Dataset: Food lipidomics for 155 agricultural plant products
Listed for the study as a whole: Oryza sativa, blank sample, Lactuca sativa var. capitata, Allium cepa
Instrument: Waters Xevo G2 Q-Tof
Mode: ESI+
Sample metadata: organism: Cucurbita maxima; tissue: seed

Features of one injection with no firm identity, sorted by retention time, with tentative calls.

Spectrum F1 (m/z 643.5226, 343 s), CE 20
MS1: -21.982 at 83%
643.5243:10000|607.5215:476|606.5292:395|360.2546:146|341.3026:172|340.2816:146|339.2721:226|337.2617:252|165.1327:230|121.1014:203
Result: Composition C39H72NaO5+; not identified further. This ion alone may not settle the call.

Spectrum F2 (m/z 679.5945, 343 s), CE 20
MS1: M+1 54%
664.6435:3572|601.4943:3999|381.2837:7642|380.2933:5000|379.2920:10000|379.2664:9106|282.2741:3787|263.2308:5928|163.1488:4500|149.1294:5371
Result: Composition C41H79N2O5+; not identified further. This ion alone may not settle the call.

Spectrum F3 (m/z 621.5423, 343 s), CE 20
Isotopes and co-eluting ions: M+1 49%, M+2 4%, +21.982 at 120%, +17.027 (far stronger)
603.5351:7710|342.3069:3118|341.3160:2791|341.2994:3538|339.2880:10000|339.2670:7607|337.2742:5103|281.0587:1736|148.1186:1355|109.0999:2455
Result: C39H73O5+; most likely C39H72O5 as [M+H]+. No structure assigned. Likely class: Glycerolipids. Confidence 0.79.
Annotated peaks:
337.2742 = C21H37O3+
339.2670 = C24H35O+
339.2880 = C21H39O3+
603.5351 = C39H71O4+ loss of H2O

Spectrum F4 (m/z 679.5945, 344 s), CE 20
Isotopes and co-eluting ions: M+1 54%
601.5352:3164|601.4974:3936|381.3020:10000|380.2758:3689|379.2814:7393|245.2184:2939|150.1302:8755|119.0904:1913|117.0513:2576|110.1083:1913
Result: Composition C41H79N2O5+; not identified further. This ion alone may not settle the call.

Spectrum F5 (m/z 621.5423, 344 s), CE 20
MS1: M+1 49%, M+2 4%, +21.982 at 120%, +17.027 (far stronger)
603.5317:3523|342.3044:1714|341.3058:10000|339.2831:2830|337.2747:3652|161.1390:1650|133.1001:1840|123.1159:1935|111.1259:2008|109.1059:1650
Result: Best ion formula, uncertain: C39H73O5+.
Annotated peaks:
123.1159 = C9H15+
133.1001 = C10H13+
337.2747 = C21H37O3+
341.3058 = C21H41O3+
603.5317 = C39H71O4+ loss of H2O

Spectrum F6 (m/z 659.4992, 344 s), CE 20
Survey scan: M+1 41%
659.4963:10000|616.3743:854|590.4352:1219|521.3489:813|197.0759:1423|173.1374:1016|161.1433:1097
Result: Composition C39H72KO5+; not identified further. This ion alone may not settle the call.

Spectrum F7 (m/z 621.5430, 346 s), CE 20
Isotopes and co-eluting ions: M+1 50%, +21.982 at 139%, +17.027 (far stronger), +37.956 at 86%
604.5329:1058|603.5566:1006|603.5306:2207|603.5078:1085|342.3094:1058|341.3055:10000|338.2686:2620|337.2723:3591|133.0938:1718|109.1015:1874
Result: Best ion formula, uncertain: C39H73O5+.
Annotated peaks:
109.1015 = C8H13+
337.2723 = C21H37O3+
341.3055 = C21H41O3+
603.5306 = C39H71O4+ loss of H2O

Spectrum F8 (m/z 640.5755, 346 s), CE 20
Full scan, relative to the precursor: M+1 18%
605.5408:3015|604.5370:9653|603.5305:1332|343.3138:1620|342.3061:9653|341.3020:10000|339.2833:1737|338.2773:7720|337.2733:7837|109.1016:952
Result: Composition C39H76NO5+; not identified further. What was isolated is the M+2 isotope of that ion.

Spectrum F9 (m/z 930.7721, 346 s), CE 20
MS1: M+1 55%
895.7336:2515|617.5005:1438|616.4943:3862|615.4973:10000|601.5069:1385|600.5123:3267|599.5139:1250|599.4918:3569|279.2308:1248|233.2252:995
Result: Best ion formula, uncertain: C57H104NO8+. Confidence 0.89.
Annotated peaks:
233.2252 = C17H29+
279.2308 = C18H31O2+
600.5123 = C39H68O4+•
615.4973 = C39H67O5+
616.4943 = C38H66NO5+
895.7336 = C57H99O7+ loss of H2O + NH3

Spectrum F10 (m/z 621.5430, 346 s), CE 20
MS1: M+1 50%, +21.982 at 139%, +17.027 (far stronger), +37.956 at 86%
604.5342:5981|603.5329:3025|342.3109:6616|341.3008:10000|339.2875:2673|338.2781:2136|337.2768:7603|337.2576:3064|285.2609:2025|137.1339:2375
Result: Composition C39H73O5+; not identified further. Some main peaks are unassigned, so the spectrum may be mixed.

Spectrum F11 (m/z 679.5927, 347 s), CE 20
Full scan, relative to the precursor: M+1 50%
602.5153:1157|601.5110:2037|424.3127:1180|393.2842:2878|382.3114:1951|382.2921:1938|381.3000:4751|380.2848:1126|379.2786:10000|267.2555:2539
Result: Best ion formula, uncertain: C41H79N2O5+. This ion alone may not settle the call.

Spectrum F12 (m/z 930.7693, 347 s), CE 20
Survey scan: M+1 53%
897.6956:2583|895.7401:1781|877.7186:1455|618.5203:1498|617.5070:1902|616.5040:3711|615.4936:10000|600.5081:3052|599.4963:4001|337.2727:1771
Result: Composition C57H104NO8+; not identified further. A better scan would help confirm this.

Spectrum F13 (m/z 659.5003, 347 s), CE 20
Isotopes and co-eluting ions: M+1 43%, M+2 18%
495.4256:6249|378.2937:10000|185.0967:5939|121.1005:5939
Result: Composition C39H72KO5+; not identified further. This ion alone may not settle the call.

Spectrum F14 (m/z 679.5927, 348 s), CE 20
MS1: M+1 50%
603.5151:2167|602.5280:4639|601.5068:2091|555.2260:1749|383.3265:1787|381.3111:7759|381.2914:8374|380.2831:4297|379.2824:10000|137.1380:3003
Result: Composition C41H79N2O5+; not identified further. This ion alone may not settle the call.

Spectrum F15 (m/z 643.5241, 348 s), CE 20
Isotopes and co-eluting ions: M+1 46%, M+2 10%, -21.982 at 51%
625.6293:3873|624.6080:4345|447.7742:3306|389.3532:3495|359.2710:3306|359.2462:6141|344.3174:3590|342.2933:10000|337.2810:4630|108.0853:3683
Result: Composition C39H72NaO5+; not identified further. This ion alone may not settle the call.

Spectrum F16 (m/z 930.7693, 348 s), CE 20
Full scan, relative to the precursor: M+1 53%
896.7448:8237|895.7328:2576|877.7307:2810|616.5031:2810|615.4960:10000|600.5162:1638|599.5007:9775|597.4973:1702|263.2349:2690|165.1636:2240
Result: C57H104NO8+; most likely C57H100O8 as [M+NH4]+. No structure assigned. Confidence 0.96.
Annotated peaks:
165.1636 = C12H21+
599.5007 = C39H67O4+
600.5162 = C35H70NO6+
615.4960 = C39H67O5+
616.5031 = C39H68O5+•
877.7307 = C57H97O6+ loss of 2 H2O + NH3
895.7328 = C57H99O7+ loss of H2O + NH3
896.7448 = C57H100O7+•

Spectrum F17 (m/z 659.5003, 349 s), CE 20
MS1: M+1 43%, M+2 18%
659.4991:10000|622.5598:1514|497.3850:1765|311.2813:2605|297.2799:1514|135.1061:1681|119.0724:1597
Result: Best ion formula, uncertain: C39H72KO5+. This ion alone may not settle the call.

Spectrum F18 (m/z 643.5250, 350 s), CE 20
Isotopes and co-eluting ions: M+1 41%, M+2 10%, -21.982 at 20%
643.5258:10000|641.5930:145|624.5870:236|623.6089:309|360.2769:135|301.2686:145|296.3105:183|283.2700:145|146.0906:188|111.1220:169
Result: Best ion formula, uncertain: C39H72NaO5+. This ion alone may not settle the call.

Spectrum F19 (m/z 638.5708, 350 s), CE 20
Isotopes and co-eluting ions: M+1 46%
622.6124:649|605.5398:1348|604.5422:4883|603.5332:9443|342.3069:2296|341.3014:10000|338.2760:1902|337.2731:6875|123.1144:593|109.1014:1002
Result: Composition C39H76NO5+; not identified further. Likely class: Glycerolipids. Confidence 0.99.
Annotated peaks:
109.1014 = C8H13+
337.2731 = C21H37O3+
603.5332 = C39H71O4+ loss of H2O + NH3
604.5422 = C39H72O4+•
605.5398 = C38H71NO4+•

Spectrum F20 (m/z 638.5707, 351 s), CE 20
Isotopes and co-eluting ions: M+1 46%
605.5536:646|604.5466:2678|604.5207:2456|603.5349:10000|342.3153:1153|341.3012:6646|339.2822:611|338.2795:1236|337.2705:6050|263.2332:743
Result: Composition C39H76NO5+; not identified further. A better scan would help confirm this.

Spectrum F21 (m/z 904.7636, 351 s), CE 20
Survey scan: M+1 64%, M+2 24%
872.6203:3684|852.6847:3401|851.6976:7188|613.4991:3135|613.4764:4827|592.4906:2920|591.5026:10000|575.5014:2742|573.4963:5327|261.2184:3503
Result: No annotation.

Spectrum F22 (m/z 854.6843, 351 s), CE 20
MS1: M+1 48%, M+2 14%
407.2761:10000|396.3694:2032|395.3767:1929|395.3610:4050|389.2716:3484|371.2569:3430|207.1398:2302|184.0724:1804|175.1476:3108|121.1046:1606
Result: Best ion formula, uncertain: C53H92NO7+. Confidence 0.58.
Annotated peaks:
175.1476 = C13H19+
184.0724 = C9H12O4+•
371.2569 = C24H35O3+

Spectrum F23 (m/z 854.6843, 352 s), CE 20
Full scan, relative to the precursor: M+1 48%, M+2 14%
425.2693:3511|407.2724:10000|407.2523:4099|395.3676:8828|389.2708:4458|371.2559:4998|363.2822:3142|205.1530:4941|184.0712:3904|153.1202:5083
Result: Unassigned.

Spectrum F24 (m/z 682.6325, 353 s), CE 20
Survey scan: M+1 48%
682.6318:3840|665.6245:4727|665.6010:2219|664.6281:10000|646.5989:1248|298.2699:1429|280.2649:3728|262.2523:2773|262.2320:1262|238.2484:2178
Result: C42H84NO5+; most likely C42H83NO5 as [M+H]+. No structure assigned. Likely class: Sphingolipids. A better scan would help confirm this. Confidence 0.73.
Annotated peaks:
262.2523 = C18H32N+
280.2649 = C18H34NO+
664.6281 = C42H82NO4+ loss of H2O
682.6318 = C42H84NO5+ precursor

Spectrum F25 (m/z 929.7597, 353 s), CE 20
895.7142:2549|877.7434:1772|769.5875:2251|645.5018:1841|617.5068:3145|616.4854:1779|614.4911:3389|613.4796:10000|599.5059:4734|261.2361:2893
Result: Best ion formula, uncertain: C61H101O6+.
Annotated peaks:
599.5059 = C39H67O4+
613.4796 = C39H65O5+
614.4911 = C39H66O5+•
616.4854 = C42H64O3+•
895.7142 = C60H95O5+ loss of CH6O

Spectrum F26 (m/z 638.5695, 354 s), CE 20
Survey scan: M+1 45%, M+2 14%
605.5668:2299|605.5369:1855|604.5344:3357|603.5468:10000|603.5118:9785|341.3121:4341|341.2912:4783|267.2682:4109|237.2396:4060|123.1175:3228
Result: Best ion formula, uncertain: C39H76NO5+. Some main peaks are unassigned, so the spectrum may be mixed.

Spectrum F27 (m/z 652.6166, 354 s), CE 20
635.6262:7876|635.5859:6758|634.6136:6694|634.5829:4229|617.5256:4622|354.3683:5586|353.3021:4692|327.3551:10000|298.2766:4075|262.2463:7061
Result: Best ion formula, uncertain: C41H82NO4+. A better scan would help confirm this. Some main peaks are unassigned, so the spectrum may be mixed.

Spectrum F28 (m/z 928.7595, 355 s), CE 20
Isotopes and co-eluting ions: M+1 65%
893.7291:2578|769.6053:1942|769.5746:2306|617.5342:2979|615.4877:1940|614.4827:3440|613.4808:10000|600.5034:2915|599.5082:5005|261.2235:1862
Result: Best ion formula, uncertain: C57H102NO8+. Confidence 0.68.
Annotated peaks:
613.4808 = C39H65O5+
617.5342 = C36H73O7+
893.7291 = C57H97O7+ loss of H2O + NH3

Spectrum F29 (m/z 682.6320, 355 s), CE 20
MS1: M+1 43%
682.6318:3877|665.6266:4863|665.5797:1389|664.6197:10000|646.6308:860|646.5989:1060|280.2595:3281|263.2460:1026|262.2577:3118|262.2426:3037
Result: Composition C42H84NO5+; not identified further. A better scan would help confirm this.

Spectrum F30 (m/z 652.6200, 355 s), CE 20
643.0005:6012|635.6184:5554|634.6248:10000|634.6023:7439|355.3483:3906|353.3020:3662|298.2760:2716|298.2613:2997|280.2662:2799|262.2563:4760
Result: Best ion formula, uncertain: C41H82NO4+. A better scan would help confirm this. Some main peaks are unassigned, so the spectrum may be mixed.

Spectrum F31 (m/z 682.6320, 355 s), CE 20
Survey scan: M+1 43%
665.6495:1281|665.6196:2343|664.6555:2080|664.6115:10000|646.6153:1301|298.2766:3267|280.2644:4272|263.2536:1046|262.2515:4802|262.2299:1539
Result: Composition C42H84NO5+; not identified further. A better scan would help confirm this.

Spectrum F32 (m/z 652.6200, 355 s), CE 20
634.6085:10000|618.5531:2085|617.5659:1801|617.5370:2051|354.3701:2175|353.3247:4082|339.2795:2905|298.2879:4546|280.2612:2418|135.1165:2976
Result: Best ion formula, uncertain: C41H82NO4+.

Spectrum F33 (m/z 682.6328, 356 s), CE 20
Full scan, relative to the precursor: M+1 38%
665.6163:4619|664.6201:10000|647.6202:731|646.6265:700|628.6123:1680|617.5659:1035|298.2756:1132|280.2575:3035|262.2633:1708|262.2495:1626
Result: C42H84NO5+; most likely C42H83NO5 as [M+H]+. No structure assigned.

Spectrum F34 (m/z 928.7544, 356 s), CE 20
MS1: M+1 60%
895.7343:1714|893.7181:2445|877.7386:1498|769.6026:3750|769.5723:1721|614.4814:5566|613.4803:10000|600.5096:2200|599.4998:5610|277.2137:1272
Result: Best ion formula, uncertain: C57H102NO8+. Likely class: Glycerolipids. Confidence 0.74.
Annotated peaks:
599.4998 = C39H67O4+
600.5096 = C39H68O4+•
613.4803 = C39H65O5+
614.4814 = C38H64NO5+
769.6026 = C48H81O7+ loss of C9H21NO
877.7386 = C53H99NO8+•
893.7181 = C57H97O7+ loss of H2O + NH3
